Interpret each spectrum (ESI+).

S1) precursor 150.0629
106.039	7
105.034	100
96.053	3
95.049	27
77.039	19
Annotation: Ion formula C9H9O2+; adduct and structure open. What was isolated is the M+1 isotope of that ion. Eluted at 1.7 min.

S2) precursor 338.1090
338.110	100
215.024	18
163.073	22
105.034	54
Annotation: Tentatively Diethylene glycol dibenzoate, O=C(OCCOCCOC(=O)c1ccccc1)c1ccccc1 (C18H18O5, [M+Na]+). What was isolated is the M+1 isotope of that ion. Eluted at 2.6 min.

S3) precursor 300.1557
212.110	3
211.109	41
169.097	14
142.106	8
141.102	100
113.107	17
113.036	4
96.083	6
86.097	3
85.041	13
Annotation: C13H22N3O5+; most likely C13H21N3O5 as [M+H]+. No structure assigned. Likely class: Carboxylic acids and derivatives. Eluted at 2.4 min.
Annotated peaks: 85.041: C3H5N2O+; 96.083: C6H10N+; 113.107: C6H13N2+; 141.102: C7H13N2O+; 169.097: C8H13N2O2+; 211.109: C10H15N2O3+

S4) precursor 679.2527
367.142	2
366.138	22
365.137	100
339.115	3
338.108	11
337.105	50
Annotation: Tentative formulas, best first: C40H39O10+ (score 0.12, explains 97%). Eluted at 1.8 min.

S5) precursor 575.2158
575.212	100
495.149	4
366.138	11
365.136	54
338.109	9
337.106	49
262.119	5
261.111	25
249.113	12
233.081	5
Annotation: [M+Na]+ of C27H36O12; probably Lyoniside, COc1cc(C2c3c(cc(OC)c(O)c3OC)CC(CO)C2COC2OCC(O)C(O)C2O)cc(OC)c1O or a near isomer. This scan alone may not settle the call. Eluted at 3.3 min.
Annotated peaks: 337.106: C18H18NaO5+; 365.136: C20H22NaO5+; 575.212: C27H36NaO12+ precursor
Chance of each structure for C27H36O12 [M+Na]+: Lyoniside, COc1cc(C2c3c(cc(OC)c(O)c3OC)CC(CO)C2COC2OCC(O)C(O)C2O)cc(OC)c1O: 0.21; COc1cc(C2c3c(cc(OC)c(OC4OCC(O)C(O)C4O)c3OC)CC(CO)C2CO)cc(OC)c1O: 0.04; not listed: 0.75

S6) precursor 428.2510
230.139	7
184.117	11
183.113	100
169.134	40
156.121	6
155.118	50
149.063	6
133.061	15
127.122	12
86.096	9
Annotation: C19H34N5O6+; most likely C19H33N5O6 as [M+H]+. No structure assigned. Likely class: Carboxylic acids and derivatives. Eluted at 1.7 min.
Annotated peaks: 86.096: C5H12N+; 127.122: C7H15N2+; 133.061: C4H9N2O3+; 155.118: C8H15N2O+; 169.134: C9H17N2O+; 183.113: C9H15N2O2+

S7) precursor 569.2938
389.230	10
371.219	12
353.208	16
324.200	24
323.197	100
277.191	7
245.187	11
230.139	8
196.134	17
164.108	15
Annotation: Mass differences fit C6H12O6 to 389.230, C12H20O10 to 245.187. Tentative formulas, best first: C24H45N2O13+ (score 0.14, explains 100%). Eluted at 2.3 min.

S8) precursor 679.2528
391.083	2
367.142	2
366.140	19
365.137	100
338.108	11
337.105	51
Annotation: Tentative formulas, best first: C40H39O10+ (score 0.14, explains 100%). Eluted at 1.3 min.

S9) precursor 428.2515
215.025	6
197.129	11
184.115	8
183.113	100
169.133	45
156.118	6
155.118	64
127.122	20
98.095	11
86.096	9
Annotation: C19H34N5O6+; most likely C19H33N5O6 as [M+H]+. No structure assigned. Likely class: Carboxylic acids and derivatives. Eluted at 2.4 min.
Annotated peaks: 86.096: C5H12N+; 98.095: C6H12N+; 127.122: C7H15N2+; 155.118: C8H15N2O+; 169.133: C9H17N2O+; 183.113: C9H15N2O2+; 197.129: C10H17N2O2+

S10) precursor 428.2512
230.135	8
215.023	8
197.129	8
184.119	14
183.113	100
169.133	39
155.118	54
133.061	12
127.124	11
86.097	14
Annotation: C19H34N5O6+; most likely C19H33N5O6 as [M+H]+. No structure assigned. Likely class: Carboxylic acids and derivatives. Eluted at 1.7 min.
Annotated peaks: 86.097: C5H12N+; 127.124: C7H15N2+; 133.061: C4H9N2O3+; 155.118: C8H15N2O+; 169.133: C9H17N2O+; 183.113: C9H15N2O2+; 197.129: C10H17N2O2+

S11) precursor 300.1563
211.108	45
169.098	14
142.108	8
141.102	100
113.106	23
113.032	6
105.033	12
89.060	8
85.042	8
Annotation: C13H22N3O5+; most likely C13H21N3O5 as [M+H]+. No structure assigned. Likely class: Carboxylic acids and derivatives. Eluted at 2.1 min.
Annotated peaks: 89.060: C4H9O2+; 105.033: C7H5O+; 113.106: C6H13N2+; 141.102: C7H13N2O+; 169.098: C8H13N2O2+; 211.108: C10H15N2O3+

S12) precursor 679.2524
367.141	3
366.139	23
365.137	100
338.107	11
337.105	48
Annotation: Tentative formulas, best first: C40H39O10+ (score 0.16, explains 96%). Eluted at 0.7 min.

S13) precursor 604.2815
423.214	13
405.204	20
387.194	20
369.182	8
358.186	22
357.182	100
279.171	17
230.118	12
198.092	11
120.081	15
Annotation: Tentative formulas, best first: C37H38N3O5+ (score 0.16, explains 100%). Eluted at 3.0 min.

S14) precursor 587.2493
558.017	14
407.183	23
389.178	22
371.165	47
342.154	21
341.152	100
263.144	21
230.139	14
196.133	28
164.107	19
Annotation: Mass differences fit C6H12O6 to 407.183, C12H20O10 to 263.144. Tentative formulas, best first: C29H39N4O7S+ (score 0.15, explains 95%); C26H40ClN4O9+ (score 0.13, explains 95%). Eluted at 1.5 min.

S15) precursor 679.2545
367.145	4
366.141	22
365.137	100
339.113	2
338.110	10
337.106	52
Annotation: Best ion formula, uncertain: C38H40NaO10+. This ion alone may not settle the call. Eluted at 3.4 min.

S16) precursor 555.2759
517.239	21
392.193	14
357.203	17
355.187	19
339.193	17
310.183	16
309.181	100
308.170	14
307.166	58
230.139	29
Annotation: No annotation. Eluted at 1.1 min.

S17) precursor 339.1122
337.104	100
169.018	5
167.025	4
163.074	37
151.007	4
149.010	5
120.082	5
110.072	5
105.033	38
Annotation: Tentatively Diethylene glycol dibenzoate, O=C(OCCOCCOC(=O)c1ccccc1)c1ccccc1 (C18H18O5, [M+Na]+). What was isolated is the M+2 isotope of that ion. Eluted at 1.0 min.

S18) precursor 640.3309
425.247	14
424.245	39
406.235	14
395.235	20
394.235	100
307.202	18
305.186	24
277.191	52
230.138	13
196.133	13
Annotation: Tentative formulas, best first: C32H50NO12+ (score 0.38, explains 100%); C32H51NO10P+ (score 0.32, explains 100%). Eluted at 1.6 min.

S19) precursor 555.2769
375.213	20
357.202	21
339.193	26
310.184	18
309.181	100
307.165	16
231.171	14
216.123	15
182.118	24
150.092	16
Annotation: Mass differences fit C6H12O6 to 375.213, C12H20O10 to 231.171. Tentative formulas, best first: C23H43N2O13+ (score 0.20, explains 100%). Eluted at 1.2 min.

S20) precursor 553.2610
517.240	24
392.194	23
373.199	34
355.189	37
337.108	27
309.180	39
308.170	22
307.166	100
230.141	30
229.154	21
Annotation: Best ion formula, uncertain: C23H41N2O13+. Eluted at 1.5 min.
Annotated peaks: 229.154: C11H21N2O3+; 230.141: C11H20NO4+; 309.180: C16H25N2O4+; 337.108: C8H21N2O12+; 373.199: C17H29N2O7+; 392.194: C17H30NO9+; 517.240: C23H37N2O11+

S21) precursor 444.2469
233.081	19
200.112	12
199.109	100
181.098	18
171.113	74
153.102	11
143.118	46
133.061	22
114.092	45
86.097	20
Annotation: C19H34N5O7+; most likely C19H33N5O7 as [M+H]+. No structure assigned. Eluted at 2.7 min.
Annotated peaks: 86.097: C5H12N+; 114.092: C6H12NO+; 133.061: C4H9N2O3+; 143.118: C7H15N2O+; 153.102: C8H13N2O+; 171.113: C8H15N2O2+; 181.098: C9H13N2O2+; 199.109: C9H15N2O3+

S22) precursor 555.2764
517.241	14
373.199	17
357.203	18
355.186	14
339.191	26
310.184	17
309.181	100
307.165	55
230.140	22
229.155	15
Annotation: Tentative formulas, best first: C23H43N2O13+ (score 0.19, explains 97%). Eluted at 1.1 min.

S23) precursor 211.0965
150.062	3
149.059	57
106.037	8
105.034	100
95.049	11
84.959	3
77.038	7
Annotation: Likely 2-(2-Hydroxyethoxy)ethyl benzoate, O=C(OCCOCCO)c1ccccc1 (C11H14O4, [M+H]+). Likely class: Benzene and substituted derivatives. Eluted at 1.8 min.
Annotated peaks: 77.038: C6H5+ phenyl; 95.049: C6H7O+; 105.034: C7H5O+ benzoyl; 149.059: C9H9O2+ (piece *CCOC(=O)c1ccccc1)
Chance of each structure for C11H14O4 [M+H]+: 2-(2-Hydroxyethoxy)ethyl benzoate, O=C(OCCOCCO)c1ccccc1: 0.75; not listed: 0.25

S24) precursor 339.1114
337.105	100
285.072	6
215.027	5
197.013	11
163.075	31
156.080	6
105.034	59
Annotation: Likely Diethylene glycol dibenzoate, O=C(OCCOCCOC(=O)c1ccccc1)c1ccccc1 (C18H18O5, [M+Na]+). What was isolated is the M+2 isotope of that ion. Eluted at 0.9 min.

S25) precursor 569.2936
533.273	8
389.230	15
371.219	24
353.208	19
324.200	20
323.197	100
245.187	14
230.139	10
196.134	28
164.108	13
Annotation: Mass differences fit C6H12O6 to 389.230, C12H20O10 to 245.187. Tentative formulas, best first: C24H45N2O13+ (score 0.14, explains 100%). Eluted at 2.4 min.

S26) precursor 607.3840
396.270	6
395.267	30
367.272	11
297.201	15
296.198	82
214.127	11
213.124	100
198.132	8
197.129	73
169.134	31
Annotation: [M+H]+ of C30H50N6O7; a weak lead is CC(C)C(NC(=O)C1CCCN1)C(=O)NC(C(=O)NC(C(=O)N1CCCC1C(=O)N1CCCC1C(=O)O)C(C)C)C(C)C or something close to it. Eluted at 3.1 min.
Annotated peaks: 169.134: C9H17N2O+; 197.129: C10H17N2O2+; 213.124: C10H17N2O3+; 296.198: C15H26N3O3+
Chance of each structure for C30H50N6O7 [M+H]+: CC(C)C(NC(=O)C1CCCN1)C(=O)NC(C(=O)NC(C(=O)N1CCCC1C(=O)N1CCCC1C(=O)O)C(C)C)C(C)C: 0.65; CC(C)C(N)C(=O)N1CCCC1C(=O)NC(C(=O)NC(C(=O)N1CCCC1C(=O)N1CCCC1C(=O)O)C(C)C)C(C)C (in silico): 0.04; not listed: 0.31

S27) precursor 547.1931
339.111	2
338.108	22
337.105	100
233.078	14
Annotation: Tentative formulas, best first: C26H31N2O11+ (score 0.10, explains 100%). Eluted at 2.0 min.

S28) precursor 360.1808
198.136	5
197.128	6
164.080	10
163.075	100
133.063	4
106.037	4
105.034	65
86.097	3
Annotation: Tentatively Di(propylene glycol) dibenzoate, CC(COCC(C)OC(=O)c1ccccc1)OC(=O)c1ccccc1 (C20H22O5, [M+NH4]+). Likely class: Benzene and substituted derivatives. Eluted at 1.1 min.
Annotated peaks: 105.034: C7H5O+; 163.075: C10H11O2+
Chance of each structure for C20H22O5 [M+NH4]+: Di(propylene glycol) dibenzoate, CC(COCC(C)OC(=O)c1ccccc1)OC(=O)c1ccccc1: 0.63; 2-(2-benzoyloxypropoxy)propyl benzoate, CC(COC(=O)c1ccccc1)OCC(C)OC(=O)c1ccccc1: 0.14; 2-(1-benzoyloxypropan-2-yloxy)propyl benzoate, CC(COC(=O)c1ccccc1)OC(C)COC(=O)c1ccccc1: 0.06; 3-(3-benzoyloxypropoxy)propyl benzoate, O=C(OCCCOCCCOC(=O)c1ccccc1)c1ccccc1: 0.04; not listed: 0.13

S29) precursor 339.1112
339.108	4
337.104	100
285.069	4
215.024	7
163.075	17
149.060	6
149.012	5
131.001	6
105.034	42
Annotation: Tentatively Diethylene glycol dibenzoate, O=C(OCCOCCOC(=O)c1ccccc1)c1ccccc1 (C18H18O5, [M+Na]+). What was isolated is the M+2 isotope of that ion. Eluted at 1.4 min.

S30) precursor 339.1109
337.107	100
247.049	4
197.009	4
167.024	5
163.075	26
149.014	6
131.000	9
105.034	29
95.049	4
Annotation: Tentatively Diethylene glycol dibenzoate, O=C(OCCOCCOC(=O)c1ccccc1)c1ccccc1 (C18H18O5, [M+Na]+). What was isolated is the M+2 isotope of that ion. Eluted at 1.9 min.

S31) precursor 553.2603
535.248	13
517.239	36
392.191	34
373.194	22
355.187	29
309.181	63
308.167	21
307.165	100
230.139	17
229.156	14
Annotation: Best ion formula, uncertain: C23H41N2O13+. Eluted at 1.0 min.
Annotated peaks: 229.156: C11H21N2O3+; 230.139: C11H20NO4+; 309.181: C16H25N2O4+; 392.191: C17H30NO9+; 517.239: C23H37N2O11+; 535.248: C23H39N2O12+

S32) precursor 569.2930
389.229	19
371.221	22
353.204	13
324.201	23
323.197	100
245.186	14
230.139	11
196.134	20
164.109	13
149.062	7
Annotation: Mass differences fit C6H12O6 to 389.229, C12H20O10 to 245.186. Eluted at 1.9 min.

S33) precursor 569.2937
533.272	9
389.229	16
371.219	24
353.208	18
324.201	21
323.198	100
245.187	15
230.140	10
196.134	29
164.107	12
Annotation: Mass differences fit C6H12O6 to 389.229, C12H20O10 to 245.187. Tentative formulas, best first: C24H45N2O13+ (score 0.16, explains 97%). Eluted at 2.4 min.

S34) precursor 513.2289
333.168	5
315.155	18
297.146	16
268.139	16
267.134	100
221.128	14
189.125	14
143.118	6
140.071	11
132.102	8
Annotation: C20H37N2O13+; most likely C20H36N2O13 as [M+H]+. No structure assigned. Eluted at 0.7 min.
Annotated peaks: 132.102: C6H14NO2+; 140.071: C7H10NO2+; 143.118: C7H15N2O+; 189.125: C8H17N2O3+; 221.128: C12H17N2O2+; 267.134: C13H19N2O4+; 315.155: C14H23N2O6+; 333.168: C14H25N2O7+

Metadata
Organism or sample type: Homo sapiens
Instrument: maXis
Preparation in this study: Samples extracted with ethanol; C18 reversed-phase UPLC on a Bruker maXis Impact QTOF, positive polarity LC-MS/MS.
Clinical group: healthy late preterm infant
Method: C18 RP-UPLC maXis Impact positive mode
Material: feces
